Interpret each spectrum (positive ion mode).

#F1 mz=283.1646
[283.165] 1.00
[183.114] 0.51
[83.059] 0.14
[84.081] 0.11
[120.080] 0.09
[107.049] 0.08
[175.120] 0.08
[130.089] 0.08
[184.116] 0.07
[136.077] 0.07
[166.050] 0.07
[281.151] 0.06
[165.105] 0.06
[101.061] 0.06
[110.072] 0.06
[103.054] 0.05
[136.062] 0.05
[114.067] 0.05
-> Small ions: 120.080 C8H10N+, 107.049 C7H7O+, 103.054 C8H7+. Often a marker: 120.080 (phenylalanine immonium); isomers are possible. tR 2.7 min.

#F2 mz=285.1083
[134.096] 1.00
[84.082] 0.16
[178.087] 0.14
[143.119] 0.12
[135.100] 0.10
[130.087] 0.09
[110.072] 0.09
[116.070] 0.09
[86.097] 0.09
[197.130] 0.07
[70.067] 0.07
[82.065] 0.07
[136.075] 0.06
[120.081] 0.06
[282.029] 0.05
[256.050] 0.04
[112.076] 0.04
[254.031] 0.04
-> Small ions: 136.075 C8H10NO+, 130.087 C6H12NO2+, 120.081 C8H10N+, 110.072 C5H8N3+, 86.097 C5H12N+, 82.065 C5H8N+. Candidate ion formulas, none certain: C12H17N2O6+ (score 0.34, explains 48%). tR 2.9 min.

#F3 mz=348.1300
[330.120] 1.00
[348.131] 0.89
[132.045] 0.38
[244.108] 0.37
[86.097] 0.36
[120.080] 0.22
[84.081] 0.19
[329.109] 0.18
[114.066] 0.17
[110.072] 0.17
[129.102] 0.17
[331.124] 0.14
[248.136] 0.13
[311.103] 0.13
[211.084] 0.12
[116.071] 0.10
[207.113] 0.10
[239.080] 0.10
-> Neutral losses: H2O to 330.120. Small ions: 129.102 C6H13N2O+, 116.071 C5H10NO2+, 114.066 C4H8N3O+, 110.072 C5H8N3+, 84.081 C5H10N+. Often a marker: 110.072 (histidine immonium), 84.081 (lysine or pipecolate immonium); isomers are possible. tR 3.0 min.

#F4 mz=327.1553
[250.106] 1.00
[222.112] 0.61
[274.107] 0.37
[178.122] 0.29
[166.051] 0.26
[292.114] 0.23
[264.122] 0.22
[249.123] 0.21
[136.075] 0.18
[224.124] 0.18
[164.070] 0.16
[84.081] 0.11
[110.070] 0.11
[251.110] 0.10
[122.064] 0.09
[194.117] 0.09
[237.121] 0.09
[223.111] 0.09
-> Ion C15H23N2O6+, likely [M+H]+ of C15H22N2O6; structure open. tR 3.5 min.
Peak formulas, by exact mass: 84.081 C5H10N+ | 136.075 C8H10NO+ | 164.070 C9H10NO2+ | 166.051 C8H8NO3+ | 178.122 C11H16NO+ | 194.117 C11H16NO2+ | 222.112 C12H16NO3+ | 249.123 C13H17N2O3+ | 250.106 C13H16NO4+ | 274.107 C15H16NO4+

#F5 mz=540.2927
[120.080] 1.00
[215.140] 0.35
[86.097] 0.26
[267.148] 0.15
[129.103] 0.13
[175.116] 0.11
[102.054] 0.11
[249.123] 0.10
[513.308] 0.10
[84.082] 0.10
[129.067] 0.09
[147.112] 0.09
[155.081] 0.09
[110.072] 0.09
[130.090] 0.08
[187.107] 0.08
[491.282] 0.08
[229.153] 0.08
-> Small ions: 155.081 C7H11N2O2+, 120.080 C8H10N+, 110.072 C5H8N3+. Often a marker: 120.080 (phenylalanine immonium); isomers are possible. tR 3.6 min.

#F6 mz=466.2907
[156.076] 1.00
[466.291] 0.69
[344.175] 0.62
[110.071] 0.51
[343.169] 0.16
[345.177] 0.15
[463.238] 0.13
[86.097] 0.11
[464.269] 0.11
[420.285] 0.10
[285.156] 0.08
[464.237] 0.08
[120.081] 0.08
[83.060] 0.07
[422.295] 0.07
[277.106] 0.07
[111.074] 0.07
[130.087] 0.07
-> Neutral losses: CH2O2 to 420.285. Small ions: 130.087 C6H12NO2+, 120.081 C8H10N+, 110.071 C5H8N3+, 83.060 C4H7N2+. Often a marker: 110.071 (histidine immonium); isomers are possible. tR 4.1 min.

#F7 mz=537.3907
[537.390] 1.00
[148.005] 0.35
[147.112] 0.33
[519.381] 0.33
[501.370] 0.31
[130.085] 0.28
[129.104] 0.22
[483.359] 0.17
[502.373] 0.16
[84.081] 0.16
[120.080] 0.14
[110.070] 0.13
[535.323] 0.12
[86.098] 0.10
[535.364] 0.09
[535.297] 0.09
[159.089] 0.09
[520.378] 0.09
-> Tentative composition C30H53N2O6+. A better scan would help confirm this. tR 4.2 min.

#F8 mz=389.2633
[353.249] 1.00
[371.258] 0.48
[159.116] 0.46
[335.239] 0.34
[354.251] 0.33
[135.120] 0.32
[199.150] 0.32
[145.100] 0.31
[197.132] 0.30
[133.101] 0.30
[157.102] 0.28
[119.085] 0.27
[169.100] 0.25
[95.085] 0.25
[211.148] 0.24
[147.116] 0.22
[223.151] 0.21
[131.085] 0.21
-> Small ions: 159.116 C12H15+, 157.102 C12H13+, 133.101 C10H13+, 131.085 C10H11+, 119.085 C9H11+, 95.085 C7H11+. tR 4.5 min.

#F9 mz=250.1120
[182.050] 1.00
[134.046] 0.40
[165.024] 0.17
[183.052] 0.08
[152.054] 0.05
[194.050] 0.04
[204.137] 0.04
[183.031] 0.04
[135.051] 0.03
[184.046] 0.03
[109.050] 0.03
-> Neutral losses: C5H8 to 182.050. Candidate ion formulas, none certain: C11H16N5S+ (score 0.67, explains 43%). If right, neutral C11H15N5S, [M+H]+. If C11H16N5S+: assigned ions: 194.050 C7H8N5S+, 182.050 C6H8N5S+, 134.046 C5H4N5+. tR 4.7 min.

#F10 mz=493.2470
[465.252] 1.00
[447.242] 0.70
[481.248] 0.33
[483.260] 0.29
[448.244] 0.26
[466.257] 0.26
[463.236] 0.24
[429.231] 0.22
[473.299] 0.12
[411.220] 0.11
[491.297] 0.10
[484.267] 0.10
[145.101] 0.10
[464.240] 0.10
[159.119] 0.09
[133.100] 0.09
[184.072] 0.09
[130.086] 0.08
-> Neutral losses: CO to 465.252, CH2O to 463.236, CH2O2 to 447.242, CH2O2 + H2O to 429.231. Small ions: 145.101 C11H13+, 130.086 C6H12NO2+. tR 5.2 min.

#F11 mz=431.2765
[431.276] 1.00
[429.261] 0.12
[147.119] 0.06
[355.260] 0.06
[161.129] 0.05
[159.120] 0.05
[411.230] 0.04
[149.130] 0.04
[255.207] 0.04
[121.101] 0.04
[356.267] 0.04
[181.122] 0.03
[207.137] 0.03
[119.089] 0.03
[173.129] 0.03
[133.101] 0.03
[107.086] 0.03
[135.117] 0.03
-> Composition C24H40NaO5+; not identified further. tR 5.2 min.

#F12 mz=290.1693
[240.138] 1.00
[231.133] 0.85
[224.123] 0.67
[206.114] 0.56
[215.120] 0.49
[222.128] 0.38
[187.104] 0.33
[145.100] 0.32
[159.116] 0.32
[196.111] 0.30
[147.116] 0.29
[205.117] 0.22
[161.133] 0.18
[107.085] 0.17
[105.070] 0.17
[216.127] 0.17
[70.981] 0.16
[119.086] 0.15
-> Small ions: 159.116 C12H15+, 107.085 C8H11+, 105.070 C8H9+. tR 5.9 min.

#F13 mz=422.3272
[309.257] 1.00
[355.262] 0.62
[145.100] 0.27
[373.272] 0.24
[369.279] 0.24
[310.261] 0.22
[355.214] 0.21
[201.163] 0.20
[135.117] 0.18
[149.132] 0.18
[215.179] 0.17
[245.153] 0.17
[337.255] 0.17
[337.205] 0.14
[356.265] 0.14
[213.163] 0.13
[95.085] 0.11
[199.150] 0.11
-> Likely methyl (3alpha)-3-hydroxy-12-oxocholan-24-oate, COC(=O)CCC(C)C1CCC2C3CCC4CC(O)CCC4(C)C3CC(=O)C12C or a close isomer (C25H40O4, [M+NH4]+). tR 6.9 min.
Candidates for C25H40O4 [M+NH4]+, with the chance of each: methyl (3alpha)-3-hydroxy-12-oxocholan-24-oate, COC(=O)CCC(C)C1CCC2C3CCC4CC(O)CCC4(C)C3CC(=O)C12C (0.34) | COC1CCC2(C)C(CCC3C2CC(=O)C2(C)C(C(C)CCC(=O)O)CCC32)C1 (0.09) | COC(=O)CCC(C)C1CCC2C3CCC4CCCCC4(C)C3C(O)C(=O)C12C (0.03) | none of these (0.54)
Peak formulas, by exact mass: 95.085 C7H11+ | 135.117 C10H15+ | 145.100 C11H13+ | 149.132 C11H17+ | 201.163 C15H21+ | 213.163 C16H21+ | 215.179 C16H23+ | 309.257 C23H33+ | 355.262 C24H35O2+ | 369.279 C25H37O2+

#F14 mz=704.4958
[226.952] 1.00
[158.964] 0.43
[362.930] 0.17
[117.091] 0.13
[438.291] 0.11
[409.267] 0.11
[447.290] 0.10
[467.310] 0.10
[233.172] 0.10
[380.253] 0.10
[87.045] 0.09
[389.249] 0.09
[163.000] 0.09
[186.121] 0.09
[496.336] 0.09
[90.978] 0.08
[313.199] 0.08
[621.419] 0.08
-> Small ions: 117.091 C6H13O2+. tR 12.1 min.

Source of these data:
Source: Mus musculus
Mass spectrometer: maXis
Study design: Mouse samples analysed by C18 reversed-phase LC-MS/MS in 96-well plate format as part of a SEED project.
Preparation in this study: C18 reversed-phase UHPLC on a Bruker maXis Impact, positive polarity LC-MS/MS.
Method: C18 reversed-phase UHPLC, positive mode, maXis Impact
Title: SEED - select analysis files
